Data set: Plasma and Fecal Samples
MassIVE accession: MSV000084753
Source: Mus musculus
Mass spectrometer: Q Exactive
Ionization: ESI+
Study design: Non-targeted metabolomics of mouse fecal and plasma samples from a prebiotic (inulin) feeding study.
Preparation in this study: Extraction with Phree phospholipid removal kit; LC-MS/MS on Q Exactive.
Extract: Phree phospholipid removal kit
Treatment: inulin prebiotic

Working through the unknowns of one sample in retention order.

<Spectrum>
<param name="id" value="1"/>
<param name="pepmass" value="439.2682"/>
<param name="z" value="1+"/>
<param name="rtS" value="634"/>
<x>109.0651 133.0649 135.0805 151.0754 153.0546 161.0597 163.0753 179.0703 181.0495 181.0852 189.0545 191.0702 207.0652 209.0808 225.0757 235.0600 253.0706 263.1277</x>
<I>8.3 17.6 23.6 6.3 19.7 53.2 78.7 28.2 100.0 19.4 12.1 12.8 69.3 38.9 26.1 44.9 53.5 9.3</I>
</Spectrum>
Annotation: Fragments with one fitting formula: 153.0546 C8H9O3+, 135.0805 C9H11O+, 109.0651 C7H9O+. Formula candidates: C24H39O7+ (96% of fragment height).

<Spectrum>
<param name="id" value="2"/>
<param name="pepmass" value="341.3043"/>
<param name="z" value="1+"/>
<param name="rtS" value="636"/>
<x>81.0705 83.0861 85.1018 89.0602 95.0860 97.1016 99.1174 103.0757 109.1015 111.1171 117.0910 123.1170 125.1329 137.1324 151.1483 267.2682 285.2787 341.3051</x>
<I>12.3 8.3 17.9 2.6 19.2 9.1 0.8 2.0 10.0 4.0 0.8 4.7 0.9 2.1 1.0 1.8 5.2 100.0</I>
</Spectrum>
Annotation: Tentatively the lipid MG 18:0 (C21H42O4, [M+H-H2O]+).
Fragment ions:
- 81.0705: C6H9+
- 83.0861: C6H11+
- 85.1018: C6H13+
- 95.0860: C7H11+
- 97.1016: C7H13+
- 99.1174: C7H15+
- 103.0757: C5H11O2+
- 109.1015: C8H13+
- 111.1171: C8H15+
- 117.0910: C6H13O2+
- 123.1170: C9H15+
- 125.1329: C9H17+
- 137.1324: C10H17+
- 151.1483: C11H19+
- 267.2682: C18H35O+ loss of C3H6O2
- 285.2787: C18H37O2+ loss of C3H4O
- 341.3051: C21H41O3+ precursor

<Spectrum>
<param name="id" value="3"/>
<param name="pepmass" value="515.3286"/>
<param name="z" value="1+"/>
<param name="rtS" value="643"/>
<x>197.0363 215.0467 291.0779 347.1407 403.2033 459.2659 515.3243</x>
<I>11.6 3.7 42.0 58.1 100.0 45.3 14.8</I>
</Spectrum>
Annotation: Likely formula C31H47O4P ([M+H]+, ion C31H48O4P+).
Fragment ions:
- 197.0363: C9H10O3P+
- 291.0779: C15H16O4P+
- 347.1407: C19H24O4P+
- 403.2033: C23H32O4P+
- 459.2659: C27H40O4P+ loss of C4H8
- 515.3243: C31H48O4P+ precursor

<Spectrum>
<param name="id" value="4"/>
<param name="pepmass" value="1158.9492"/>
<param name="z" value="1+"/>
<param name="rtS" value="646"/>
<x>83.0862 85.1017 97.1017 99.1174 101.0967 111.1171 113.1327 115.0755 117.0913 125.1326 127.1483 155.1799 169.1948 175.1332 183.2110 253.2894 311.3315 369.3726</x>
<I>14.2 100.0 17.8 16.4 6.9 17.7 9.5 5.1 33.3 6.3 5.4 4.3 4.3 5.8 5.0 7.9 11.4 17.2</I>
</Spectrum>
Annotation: Fragments with one fitting formula: 127.1483 C9H19+, 125.1326 C9H17+, 117.0913 C6H13O2+, 115.0755 C6H11O2+, 113.1327 C8H17+, 111.1171 C8H15+, 101.0967 C6H13O+, 99.1174 C7H15+, 97.1017 C7H13+, 85.1017 C6H13+, 83.0862 C6H11+.

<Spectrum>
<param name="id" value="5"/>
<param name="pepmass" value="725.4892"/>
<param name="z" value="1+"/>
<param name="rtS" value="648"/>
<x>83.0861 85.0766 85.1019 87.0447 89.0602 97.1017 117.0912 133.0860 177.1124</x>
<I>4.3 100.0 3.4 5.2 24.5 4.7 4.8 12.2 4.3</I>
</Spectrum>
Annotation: Fragments with one fitting formula: 133.0860 C6H13O3+, 89.0602 C4H9O2+, 87.0447 C4H7O2+, 85.0766 C4H9N2+. Often a marker: 89.0602 (polyethylene glycol unit); isomers are possible.

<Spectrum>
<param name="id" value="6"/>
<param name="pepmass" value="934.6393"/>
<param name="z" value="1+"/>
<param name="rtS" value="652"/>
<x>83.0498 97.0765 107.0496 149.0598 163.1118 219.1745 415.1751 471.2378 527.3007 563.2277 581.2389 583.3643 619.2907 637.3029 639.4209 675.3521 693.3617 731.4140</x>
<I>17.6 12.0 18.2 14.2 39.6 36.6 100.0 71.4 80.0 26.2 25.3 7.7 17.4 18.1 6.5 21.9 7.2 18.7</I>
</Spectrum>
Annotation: Likely CC(C)(C)c1cc(CCC(=O)OCC(CO)(COC(=O)CCc2cc(C(C)(C)C)c(O)c(C(C)(C)C)c2)COC(=O)CCc2cc(C(C)(C)C)c(O)c(C(C)(C)C)c2)cc(C(C)(C)C)c1O (C56H84O10, [M+NH4]+).
Fragment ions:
- 83.0498: C5H7O+
- 107.0496: C7H7O+ hydroxybenzyl
- 149.0598: C9H9O2+
- 163.1118: C11H15O+
- 219.1745: C15H23O+
- 415.1751: C23H27O7+
- 471.2378: C27H35O7+
- 527.3007: C31H43O7+
- 581.2389: C32H37O10+
- 583.3643: C35H51O7+
- 637.3029: C36H45O10+
Candidates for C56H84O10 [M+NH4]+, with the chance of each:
- CC(C)(C)c1cc(CCC(=O)OCC(CO)(COC(=O)CCc2cc(C(C)(C)C)c(O)c(C(C)(C)C)c2)COC(=O)CCc2cc(C(C)(C)C)c(O)c(C(C)(C)C)c2)cc(C(C)(C)C)c1O 0.74
- other 0.26

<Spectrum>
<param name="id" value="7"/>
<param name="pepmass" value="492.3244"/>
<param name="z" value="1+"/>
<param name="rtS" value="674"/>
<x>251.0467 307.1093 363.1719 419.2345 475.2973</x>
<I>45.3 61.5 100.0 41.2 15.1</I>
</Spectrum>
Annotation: Tentatively bis(2,4-ditert-butylphenyl) hydrogen phosphate, CC(C)(C)c1ccc(OP(=O)(O)Oc2ccc(C(C)(C)C)cc2C(C)(C)C)c(C(C)(C)C)c1 (C28H43O4P, [M+NH4]+). Likely class: Organic phosphoric acids and derivatives.
Fragment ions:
- 251.0467: C12H12O4P+
- 307.1093: C16H20O4P+
- 363.1719: C20H28O4P+
- 419.2345: C24H36O4P+ loss of C4H11N
- 475.2973: C28H44O4P+ loss of NH3
Candidates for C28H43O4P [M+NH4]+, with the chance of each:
- bis(2,4-ditert-butylphenyl) hydrogen phosphate, CC(C)(C)c1ccc(OP(=O)(O)Oc2ccc(C(C)(C)C)cc2C(C)(C)C)c(C(C)(C)C)c1 0.64
- bis(2,6-ditert-butylphenyl) hydrogen phosphate, CC(C)(C)c1cccc(C(C)(C)C)c1OP(=O)(O)Oc1c(C(C)(C)C)cccc1C(C)(C)C 0.04
- bis(3,5-ditert-butylphenyl) hydrogen phosphate, CC(C)(C)c1cc(OP(=O)(O)Oc2cc(C(C)(C)C)cc(C(C)(C)C)c2)cc(C(C)(C)C)c1 0.03
- other 0.29

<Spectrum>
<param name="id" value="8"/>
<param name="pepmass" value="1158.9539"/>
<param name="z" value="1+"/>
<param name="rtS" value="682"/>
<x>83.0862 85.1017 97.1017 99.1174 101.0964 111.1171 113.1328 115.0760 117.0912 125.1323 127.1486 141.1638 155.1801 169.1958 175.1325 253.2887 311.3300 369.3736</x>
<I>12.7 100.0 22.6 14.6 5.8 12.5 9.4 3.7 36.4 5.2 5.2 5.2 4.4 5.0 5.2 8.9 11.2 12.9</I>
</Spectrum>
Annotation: Fragments with one fitting formula: 141.1638 C10H21+, 127.1486 C9H19+, 125.1323 C9H17+, 117.0912 C6H13O2+, 113.1328 C8H17+, 111.1171 C8H15+, 101.0964 C6H13O+, 99.1174 C7H15+, 97.1017 C7H13+, 85.1017 C6H13+, 83.0862 C6H11+.

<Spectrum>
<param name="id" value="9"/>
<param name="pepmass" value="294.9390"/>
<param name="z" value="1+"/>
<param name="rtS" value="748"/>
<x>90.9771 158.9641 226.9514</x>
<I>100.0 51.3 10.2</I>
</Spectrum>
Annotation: Likely inorganic or metal-containing ion.

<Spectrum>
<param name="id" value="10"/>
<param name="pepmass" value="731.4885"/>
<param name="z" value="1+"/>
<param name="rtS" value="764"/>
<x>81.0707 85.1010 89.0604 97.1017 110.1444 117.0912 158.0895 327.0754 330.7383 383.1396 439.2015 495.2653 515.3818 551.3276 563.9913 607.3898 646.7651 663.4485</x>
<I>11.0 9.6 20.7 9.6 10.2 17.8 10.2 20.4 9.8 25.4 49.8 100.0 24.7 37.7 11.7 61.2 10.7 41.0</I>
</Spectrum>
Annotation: Fragments with one fitting formula: 117.0912 C6H13O2+, 97.1017 C7H13+, 89.0604 C4H9O2+, 85.1010 C6H13+. Often a marker: 89.0604 (polyethylene glycol unit); isomers are possible.

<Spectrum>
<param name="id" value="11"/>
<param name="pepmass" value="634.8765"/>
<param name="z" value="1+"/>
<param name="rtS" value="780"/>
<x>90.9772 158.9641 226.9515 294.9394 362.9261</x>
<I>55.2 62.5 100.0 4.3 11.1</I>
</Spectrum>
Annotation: Likely inorganic or metal-containing ion.

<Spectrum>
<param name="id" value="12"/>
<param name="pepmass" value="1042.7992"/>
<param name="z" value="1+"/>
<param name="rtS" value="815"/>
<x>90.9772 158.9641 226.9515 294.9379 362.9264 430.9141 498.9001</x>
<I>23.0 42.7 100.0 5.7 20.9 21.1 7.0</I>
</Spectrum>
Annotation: Reads as salt cluster ion (C15H11O26F6Na14+).

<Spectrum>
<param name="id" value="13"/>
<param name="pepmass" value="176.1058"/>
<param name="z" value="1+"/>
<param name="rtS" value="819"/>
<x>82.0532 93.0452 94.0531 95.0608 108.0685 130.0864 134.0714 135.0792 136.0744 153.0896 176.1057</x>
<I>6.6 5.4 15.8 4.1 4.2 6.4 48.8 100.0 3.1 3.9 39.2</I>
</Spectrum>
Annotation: Fragments with one fitting formula: 134.0714 C7H8N3+.

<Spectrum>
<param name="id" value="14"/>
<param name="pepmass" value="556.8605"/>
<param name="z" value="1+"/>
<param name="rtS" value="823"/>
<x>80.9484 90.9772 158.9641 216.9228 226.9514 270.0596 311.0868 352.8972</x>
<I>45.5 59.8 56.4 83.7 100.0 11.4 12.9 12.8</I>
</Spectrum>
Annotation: Likely inorganic or metal-containing ion.

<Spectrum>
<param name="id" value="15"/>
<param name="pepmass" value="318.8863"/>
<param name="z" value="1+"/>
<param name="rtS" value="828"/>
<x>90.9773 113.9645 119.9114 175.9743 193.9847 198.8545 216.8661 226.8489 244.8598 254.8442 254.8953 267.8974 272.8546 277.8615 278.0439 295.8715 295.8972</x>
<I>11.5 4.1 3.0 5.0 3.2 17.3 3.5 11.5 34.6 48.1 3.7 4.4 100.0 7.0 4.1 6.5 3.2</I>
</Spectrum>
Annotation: Likely inorganic or metal-containing ion.

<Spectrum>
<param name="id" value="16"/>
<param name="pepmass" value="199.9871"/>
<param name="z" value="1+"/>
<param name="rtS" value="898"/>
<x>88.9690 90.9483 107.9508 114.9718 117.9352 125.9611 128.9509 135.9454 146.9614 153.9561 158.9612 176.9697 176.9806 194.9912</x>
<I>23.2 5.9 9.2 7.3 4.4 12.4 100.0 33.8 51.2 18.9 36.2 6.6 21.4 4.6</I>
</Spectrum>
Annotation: Likely inorganic or metal-containing ion.
